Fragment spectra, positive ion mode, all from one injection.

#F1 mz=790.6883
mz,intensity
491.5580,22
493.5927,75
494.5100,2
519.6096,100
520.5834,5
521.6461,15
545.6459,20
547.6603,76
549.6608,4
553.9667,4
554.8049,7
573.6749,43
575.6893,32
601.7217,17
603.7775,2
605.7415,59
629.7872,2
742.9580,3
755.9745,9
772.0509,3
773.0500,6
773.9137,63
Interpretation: The ion is C49H92NO6+. This scan alone may not settle the call. Retention 68.2 min.

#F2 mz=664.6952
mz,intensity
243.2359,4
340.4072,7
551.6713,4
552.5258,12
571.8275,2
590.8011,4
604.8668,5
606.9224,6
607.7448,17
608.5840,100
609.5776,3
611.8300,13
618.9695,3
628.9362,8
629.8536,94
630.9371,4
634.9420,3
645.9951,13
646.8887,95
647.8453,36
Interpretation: Best ion formula, uncertain: C44H90NO2+. This scan alone may not settle the call. Some main peaks are unassigned, so the spectrum may be mixed. Retention 68.2 min.

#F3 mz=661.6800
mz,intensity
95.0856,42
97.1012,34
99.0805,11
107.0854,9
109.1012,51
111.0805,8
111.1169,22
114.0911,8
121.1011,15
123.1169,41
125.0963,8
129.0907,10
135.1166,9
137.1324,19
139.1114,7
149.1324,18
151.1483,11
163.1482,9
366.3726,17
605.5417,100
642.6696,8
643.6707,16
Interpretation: Losses from the precursor: H2O to 643.6707. Small ions: 149.1324 C11H17+, 137.1324 C10H17+, 123.1169 C9H15+, 121.1011 C9H13+, 111.1169 C8H15+, 109.1012 C8H13+, 97.1012 C7H13+, 95.0856 C7H11+. Retention 68.3 min.

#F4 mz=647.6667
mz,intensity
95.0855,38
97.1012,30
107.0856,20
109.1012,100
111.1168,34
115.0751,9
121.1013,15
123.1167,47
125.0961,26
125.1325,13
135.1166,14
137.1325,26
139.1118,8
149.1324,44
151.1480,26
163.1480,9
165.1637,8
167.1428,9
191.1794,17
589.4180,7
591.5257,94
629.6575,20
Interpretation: Fragment formulas: 123.1167 C9H15+, 109.1012 C8H13+. C44H87O2+; most likely C44H86O2 as [M+H]+. No structure assigned. Confidence 0.80. Retention 68.2 min.

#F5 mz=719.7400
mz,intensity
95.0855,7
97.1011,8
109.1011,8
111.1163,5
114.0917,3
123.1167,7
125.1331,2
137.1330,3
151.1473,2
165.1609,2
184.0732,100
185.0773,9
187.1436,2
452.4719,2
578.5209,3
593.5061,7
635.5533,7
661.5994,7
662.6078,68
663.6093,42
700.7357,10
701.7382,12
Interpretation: Small ions: 123.1167 C9H15+, 111.1163 C8H15+, 109.1011 C8H13+, 97.1011 C7H13+, 95.0855 C7H11+. Retention 68.5 min.

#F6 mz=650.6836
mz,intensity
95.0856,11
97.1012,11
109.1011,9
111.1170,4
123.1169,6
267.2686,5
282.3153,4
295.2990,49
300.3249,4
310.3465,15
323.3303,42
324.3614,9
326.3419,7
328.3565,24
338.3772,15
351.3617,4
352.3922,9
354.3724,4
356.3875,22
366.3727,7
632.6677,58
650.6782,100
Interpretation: Best ion formula, uncertain: C43H88NO2+. This scan alone may not settle the call. Confidence 0.58. Retention 68.4 min.

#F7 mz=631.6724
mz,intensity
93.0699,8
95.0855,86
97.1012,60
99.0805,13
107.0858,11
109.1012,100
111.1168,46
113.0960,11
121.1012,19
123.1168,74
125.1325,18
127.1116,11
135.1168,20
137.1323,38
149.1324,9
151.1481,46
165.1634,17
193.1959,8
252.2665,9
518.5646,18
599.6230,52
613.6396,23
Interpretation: Formula candidates: C44H87O+ 0.23. Small ions: 151.1481 C11H19+, 137.1323 C10H17+, 135.1168 C10H15+, 123.1168 C9H15+, 111.1168 C8H15+, 109.1012 C8H13+, 97.1012 C7H13+, 95.0855 C7H11+. Retention 68.2 min.

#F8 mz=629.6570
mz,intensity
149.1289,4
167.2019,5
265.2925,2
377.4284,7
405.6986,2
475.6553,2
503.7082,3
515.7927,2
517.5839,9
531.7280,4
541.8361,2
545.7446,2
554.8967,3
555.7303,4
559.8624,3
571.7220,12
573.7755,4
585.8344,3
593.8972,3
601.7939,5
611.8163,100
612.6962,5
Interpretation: Best ion formula, uncertain: C44H85O+. This scan alone may not settle the call. Retention 68.5 min.

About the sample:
Organism or sample type: Homo sapiens
Mass spectrometer: LTQ Orbitrap Velos
Treatment: mock infection
Material: primary human airway epithelial cells
Time: 24 h
Method: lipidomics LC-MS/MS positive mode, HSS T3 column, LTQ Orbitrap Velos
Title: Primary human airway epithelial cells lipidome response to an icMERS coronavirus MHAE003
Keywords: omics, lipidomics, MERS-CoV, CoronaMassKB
